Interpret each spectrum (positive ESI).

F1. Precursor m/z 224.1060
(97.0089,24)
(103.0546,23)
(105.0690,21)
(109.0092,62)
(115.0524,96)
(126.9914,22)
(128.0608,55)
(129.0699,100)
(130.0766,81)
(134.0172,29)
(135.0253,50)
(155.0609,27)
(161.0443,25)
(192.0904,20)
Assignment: Tentative formulas, best first: C15H14NO+, score 0.84. The first would be C15H13NO as [M+H]+. Assuming C15H14NO+: main product ions: 129.0699 C10H9+, 115.0524 C9H7+, 105.0690 C8H9+, 103.0546 C8H7+. Retention time: 7.9 min.

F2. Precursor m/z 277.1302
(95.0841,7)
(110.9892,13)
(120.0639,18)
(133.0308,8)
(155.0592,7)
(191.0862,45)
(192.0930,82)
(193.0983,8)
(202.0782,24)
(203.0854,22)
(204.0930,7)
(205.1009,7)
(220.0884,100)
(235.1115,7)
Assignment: Reads as calcium adduct ion (CaC11H25O5+). Confidence 0.58. Retention time: 7.8 min.

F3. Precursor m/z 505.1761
(102.0662,80)
(124.0803,50)
(133.0855,100)
(144.0759,25)
(146.0932,30)
(155.0862,10)
(155.0986,9)
(166.0907,14)
(168.1069,9)
(177.1124,29)
(178.0334,37)
(188.1033,9)
(205.0422,37) C10H9N2OS+
(251.0483,69)
Assignment: Ion C28H29N2O5S+, likely [M+H]+ of C28H28N2O5S; structure open. A better scan would help confirm this. Confidence 0.75. Retention time: 7.7 min.

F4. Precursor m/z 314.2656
(95.0844,24) C7H11+
(113.0951,69) C7H13O+
(120.0801,59) C8H10N+
(212.0467,26)
(259.0055,25)
(266.2487,37) C17H32NO+
(268.2619,28) C17H34NO+
(269.0465,25)
(274.0308,57)
(278.2483,44) C18H32NO+
(284.2583,45) C17H34NO2+
(289.0533,67)
(296.2596,100) C18H34NO2+
(314.2671,57) C18H36NO3+ (precursor)
Assignment: Best ion formula, uncertain: C18H36NO3+. Confidence 0.83. Retention time: 8.0 min.

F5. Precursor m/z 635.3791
(102.0663,53)
(124.0802,57)
(133.0853,100) C6H13O3+
(144.0761,15)
(146.0930,45)
(155.0983,27)
(166.0898,14)
(168.1069,18)
(177.1119,69) C8H17O4+
(188.1029,14)
(199.1257,21)
(221.1380,32) C10H21O5+
(243.1504,13)
(265.1642,13) C12H25O6+
Assignment: Likely HO-PEG14-OH, OCCOCCOCCOCCOCCOCCOCCOCCOCCOCCOCCOCCOCCOCCO or a close isomer (C28H58O15, [M+H]+). Likely class: Organooxygen compounds. Confidence 0.88. Retention time: 7.6 min.
Structure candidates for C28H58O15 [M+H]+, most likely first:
  43% HO-PEG14-OH, OCCOCCOCCOCCOCCOCCOCCOCCOCCOCCOCCOCCOCCOCCO
  57% none of these

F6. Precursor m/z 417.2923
(95.0844,9) C7H11+
(104.0332,69) C3H6NO3+
(109.1002,51) C8H13+
(133.1007,19) C10H13+
(280.2634,10) C18H34NO+
(292.2640,58) C19H34NO+
(293.2663,14)
(294.2792,17) C19H36NO+
(310.2737,100) C19H36NO2+
(311.2773,19)
(338.2694,12) C20H36NO3+
(356.2799,82) C20H38NO4+
(357.2834,18)
(417.2960,7) C21H41N2O6+ (precursor)
Assignment: Ion C21H41N2O6+, likely [M+H]+ of C21H40N2O6; structure open. Confidence 0.78. Retention time: 8.1 min.

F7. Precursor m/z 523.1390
(102.0663,40)
(124.0803,26)
(133.0857,53)
(225.0908,46)
(240.1145,90)
(241.1204,40)
(243.0474,35)
(271.0783,53)
(325.0521,19) C18H13O4S+
(326.0614,71)
(327.0683,100) C18H15O4S+
(328.0724,26)
(417.1151,89) C25H21O4S+
(418.1201,25)
Assignment: Best ion formula, uncertain: C28H27O8S+. Confidence 0.56. Retention time: 7.9 min.

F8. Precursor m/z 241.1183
(103.0533,22) C8H7+
(105.0688,17) C8H9+
(107.0481,49) C7H7O+
(135.0435,50) C8H7O2+
(152.0615,26)
(163.0755,26) C10H11O2+
(165.0700,51) C13H9+
(167.0856,26) C13H11+
(177.0699,17) C14H9+
(183.0806,18) C13H11O+
(194.0730,19)
(211.0755,53) C14H11O2+
(212.0830,100)
(213.0893,32)
Assignment: Best ion formula, uncertain: C16H17O2+. Possibly formed in the source. Confidence 0.62. Retention time: 8.1 min.

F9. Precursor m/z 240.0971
(128.0611,25)
(152.0616,99)
(153.0688,50) C12H9+
(165.0698,55) C13H9+
(167.0847,23) C13H11+
(181.0648,26) C13H9O+
(193.0868,22)
(194.0958,79) C14H12N+
(195.0810,32) C14H11O+
(196.0764,39) C13H10NO+
(197.0837,24)
(222.0909,47) C15H12NO+
(224.0701,21) C14H10NO2+
(225.0774,100)
Assignment: Best ion formula, uncertain: C15H14NO2+. Confidence 0.73. Retention time: 7.7 min.

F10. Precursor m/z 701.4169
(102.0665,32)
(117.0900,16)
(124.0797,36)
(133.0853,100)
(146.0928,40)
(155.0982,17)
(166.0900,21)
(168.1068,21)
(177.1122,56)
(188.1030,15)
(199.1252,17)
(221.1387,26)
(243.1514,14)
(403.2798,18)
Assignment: Tentative formulas, best first: C42H55F2N4O3+, score 0.25. Retention time: 7.7 min.

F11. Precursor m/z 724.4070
(99.0792,13) C6H11O+
(102.0664,65)
(117.0907,20) C6H13O2+
(124.0799,61)
(133.0857,100) C6H13O3+
(134.0886,11)
(144.0762,33)
(146.0932,45)
(155.0980,29)
(166.0907,18)
(168.1082,18)
(177.1122,60) C8H17O4+
(188.1041,15) C12H14NO+
(221.1366,17) C10H21O5+
Assignment: Best ion formula, uncertain: C34H62NO15+. Confidence 0.50. Retention time: 8.2 min.

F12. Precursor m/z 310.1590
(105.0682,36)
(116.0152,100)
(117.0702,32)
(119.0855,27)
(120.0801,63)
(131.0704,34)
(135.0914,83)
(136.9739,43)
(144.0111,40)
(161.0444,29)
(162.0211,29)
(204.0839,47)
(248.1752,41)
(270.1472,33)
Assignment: Unknown. Retention time: 8.0 min.

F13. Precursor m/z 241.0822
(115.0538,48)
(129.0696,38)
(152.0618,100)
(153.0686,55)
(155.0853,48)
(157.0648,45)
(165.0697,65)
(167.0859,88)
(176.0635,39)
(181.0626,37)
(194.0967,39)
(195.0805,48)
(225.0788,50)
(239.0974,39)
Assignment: Precursor loses C2H4O2 to 181.0626. Retention time: 8.0 min.

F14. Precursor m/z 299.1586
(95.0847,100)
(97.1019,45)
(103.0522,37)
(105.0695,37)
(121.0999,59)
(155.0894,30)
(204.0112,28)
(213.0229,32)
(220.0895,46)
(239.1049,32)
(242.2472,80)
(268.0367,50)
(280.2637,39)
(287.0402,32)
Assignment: Best ion formula, uncertain: C19H23O3+. A better scan would help confirm this. Much of the strong signal is not assigned to this ion. Retention time: 8.5 min.

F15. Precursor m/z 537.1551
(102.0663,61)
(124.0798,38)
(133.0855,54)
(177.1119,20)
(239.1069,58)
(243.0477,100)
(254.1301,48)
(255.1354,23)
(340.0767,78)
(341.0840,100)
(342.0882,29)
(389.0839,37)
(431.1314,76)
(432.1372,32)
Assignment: Tentative formulas, best first: C25H29O13+, score 0.73; C23H30NaO13+, score 0.18; C29H29O8S+, score 0.08. The first would be C25H28O13 as [M+H]+. Assuming C25H29O13+: assigned ions: 431.1314 C22H23O9+, 389.0839 C19H17O9+, 341.0840 C15H17O9+, 243.0477 C10H11O7+, 239.1069 C16H15O2+, 177.1119 C8H17O4+, 133.0855 C6H13O3+. Retention time: 8.4 min.

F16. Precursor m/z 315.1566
(103.0524,13) C8H7+
(107.0489,25) C7H7O+
(117.0701,13) C9H9+
(119.0837,13) C9H11+
(135.0433,40) C8H7O2+
(163.0766,36)
(167.0845,18) C13H11+
(211.0763,14) C14H11O2+
(212.0834,50)
(213.0909,26) C14H13O2+
(240.0456,29)
(241.1223,100) C16H17O2+
(258.0574,14)
(315.1610,96) C19H23O4+ (precursor)
Assignment: Best ion formula, uncertain: C19H23O4+. Confidence 0.82. Retention time: 8.2 min.
Structure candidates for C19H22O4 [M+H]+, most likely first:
  19% CCOc1cc(C(c2ccccc2)C(C)C(=O)O)ccc1OC
  7% methyl 3-(3-ethoxy-4-methoxyphenyl)-3-phenylpropanoate, CCOc1cc(C(CC(=O)OC)c2ccccc2)ccc1OC
  4% 3-(3,4-diethoxyphenyl)-2-phenylpropanoic acid, CCOc1ccc(CC(C(=O)O)c2ccccc2)cc1OCC
  70% none of these

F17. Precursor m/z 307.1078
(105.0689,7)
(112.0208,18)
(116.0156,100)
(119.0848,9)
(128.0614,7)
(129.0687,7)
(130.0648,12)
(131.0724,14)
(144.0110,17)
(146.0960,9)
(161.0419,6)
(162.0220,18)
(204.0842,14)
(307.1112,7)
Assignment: Tentative formulas, best first: C15H19N2O3S+, score 0.18. Retention time: 7.8 min.

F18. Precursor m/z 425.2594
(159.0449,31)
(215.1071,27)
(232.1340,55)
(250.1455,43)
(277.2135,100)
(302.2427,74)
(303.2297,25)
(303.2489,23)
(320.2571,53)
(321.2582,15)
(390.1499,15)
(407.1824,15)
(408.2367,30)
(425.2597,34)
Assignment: Precursor loses NH3 to 408.2367. Tentative formulas, best first: C22H37N2O6+, score 0.50. Retention time: 7.8 min.

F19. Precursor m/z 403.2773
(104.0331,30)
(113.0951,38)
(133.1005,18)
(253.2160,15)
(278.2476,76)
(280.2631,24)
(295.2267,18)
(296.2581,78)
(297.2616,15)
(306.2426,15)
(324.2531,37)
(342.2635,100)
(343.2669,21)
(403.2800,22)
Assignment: Small ions: 104.0331 C3H6NO3+. Tentative formulas, best first: C20H39N2O6+, score 0.19. Retention time: 7.8 min.

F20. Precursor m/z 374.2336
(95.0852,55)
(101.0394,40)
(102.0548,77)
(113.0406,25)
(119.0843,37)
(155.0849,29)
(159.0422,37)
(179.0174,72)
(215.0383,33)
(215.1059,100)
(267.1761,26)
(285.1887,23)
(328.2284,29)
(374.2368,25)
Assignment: Precursor loses CH2O2 to 328.2284. Small ions: 102.0548 C4H8NO2+. Retention time: 7.8 min.

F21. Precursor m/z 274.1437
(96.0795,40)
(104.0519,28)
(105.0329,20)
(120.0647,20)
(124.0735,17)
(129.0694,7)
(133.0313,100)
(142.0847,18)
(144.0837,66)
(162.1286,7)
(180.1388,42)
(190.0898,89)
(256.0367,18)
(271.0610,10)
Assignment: Best ion formula, uncertain: C16H20NO3+. A better scan would help confirm this. Much of the strong signal is not assigned to this ion. Retention time: 7.9 min.

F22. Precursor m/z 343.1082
(104.0486,12) C7H6N+
(116.0157,100) C4H6NOS+
(144.0113,27) C5H6NO2S+
(153.0700,5)
(155.0845,25) C12H11+
(162.0222,29) C5H8NO3S+
(165.0701,11)
(182.0959,22) C13H12N+
(197.0422,8) C13H9S+
(207.1031,8)
(239.0497,8)
(240.0836,26) C15H14NS+
(315.0800,10) C16H15N2O3S+
(343.1109,20) C18H19N2O3S+ (precursor)
Assignment: Best ion formula, uncertain: C18H19N2O3S+. Confidence 0.57. Retention time: 8.3 min.

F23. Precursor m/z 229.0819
(105.0328,100) C7H5O+
(105.0673,11)
(115.0531,36) C9H7+
(117.0687,82) C9H9+
(118.0713,9)
(123.0267,11)
(123.0418,11) C7H7O2+
(128.0607,13)
(129.0678,15) C10H9+
(137.0224,8) C7H5O3+
(141.0691,10) C11H9+
(143.0839,13) C11H11+
(152.0626,12)
(181.0971,14)
Assignment: Ion C14H13O3+, likely [M+H]+ of C14H12O3; structure open. A better scan would help confirm this. Confidence 0.76. Retention time: 8.4 min.

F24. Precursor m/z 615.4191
(133.0852,23)
(135.0911,92) C8H11N2+
(199.1803,59) C11H23N2O+
(227.1753,100) C12H23N2O2+
(248.1756,94) C14H22N3O+
(276.1707,100)
(340.2594,46)
(344.2333,16) C20H30N3O2+
(389.2547,86) C21H33N4O3+
(390.2573,18)
(474.3435,20)
(502.3385,52)
(587.4275,23) C32H55N6O4+
(615.4222,33) C33H55N6O5+ (precursor)
Assignment: Likely GameXPeptide F, CC(C)CC1NC(=O)C(Cc2ccc(N)cc2)NC(=O)C(CC(C)C)NC(=O)C(CC(C)C)NC(=O)C(CC(C)C)NC1=O or a close isomer (C33H54N6O5, [M+H]+). Likely class: Carboxylic acids and derivatives. Confidence 0.73. Retention time: 8.5 min.
Structure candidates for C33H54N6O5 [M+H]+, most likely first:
  73% GameXPeptide F, CC(C)CC1NC(=O)C(Cc2ccc(N)cc2)NC(=O)C(CC(C)C)NC(=O)C(CC(C)C)NC(=O)C(CC(C)C)NC1=O
  27% none of these

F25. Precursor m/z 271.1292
(105.0325,100) C7H5O+
(106.0363,7)
(123.0433,24) C7H7O2+
(137.0231,8) C7H5O3+
(179.0705,10) C10H11O3+
(183.0810,3)
(229.0859,11)
Assignment: Best ion formula, uncertain: C15H20NaO3+. Confidence 0.51. Retention time: 8.4 min.

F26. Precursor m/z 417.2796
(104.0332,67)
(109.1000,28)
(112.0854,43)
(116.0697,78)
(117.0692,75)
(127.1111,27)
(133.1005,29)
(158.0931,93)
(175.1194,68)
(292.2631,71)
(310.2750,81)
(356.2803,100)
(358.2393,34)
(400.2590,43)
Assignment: Small ions: 116.0697 C5H10NO2+, 104.0332 C3H6NO3+. Retention time: 8.3 min.

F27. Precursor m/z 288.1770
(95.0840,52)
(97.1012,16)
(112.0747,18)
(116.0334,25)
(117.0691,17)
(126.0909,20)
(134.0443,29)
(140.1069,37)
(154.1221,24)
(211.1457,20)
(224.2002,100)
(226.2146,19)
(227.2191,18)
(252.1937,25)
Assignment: Small ions: 97.1012 C7H13+. Tentative formulas, best first: C14H26NO5+, score 0.10. Retention time: 8.0 min.

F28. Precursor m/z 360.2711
(104.0331,60) C3H6NO3+
(113.0944,44) C7H13O+
(121.1009,30) C9H13+
(203.0163,84)
(220.0877,30)
(231.0106,61)
(237.0036,25)
(266.2487,41) C17H32NO+
(278.2470,61) C18H32NO+
(279.0136,90)
(296.2597,100) C18H34NO2+
(314.2723,31)
(342.2648,56) C19H36NO4+
(360.2711,35) C19H38NO5+ (precursor)
Assignment: Best ion formula, uncertain: C19H38NO5+. Confidence 0.58. Retention time: 7.8 min.

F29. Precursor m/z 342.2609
(104.0332,21) C3H6NO3+
(104.0480,20) C7H6N+
(107.0847,32) C8H11+
(113.0956,45) C7H13O+
(114.0913,25) C6H12NO+
(116.0158,39)
(117.0704,20) C9H9+
(128.1170,100)
(133.1014,23) C10H13+
(187.0081,19)
(199.1187,20)
(202.1416,21) C10H20NO3+
(278.2494,82) C18H32NO+
(296.2574,67) C18H34NO2+
Assignment: Ion formula C19H36NO4+; adduct and structure open. A better scan would help confirm this. Confidence 0.98. Retention time: 7.8 min.

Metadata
Organism or sample type: Photorhabdus or Xenorhabdus
MS platform: impact
Preparation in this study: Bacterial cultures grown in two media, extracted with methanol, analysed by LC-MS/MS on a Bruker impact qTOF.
Method: Bruker impact qTOF LC-MS/MS
Extract: methanol
Material: bacterial culture extract
Title: PhotoXeno Thai screen
Repository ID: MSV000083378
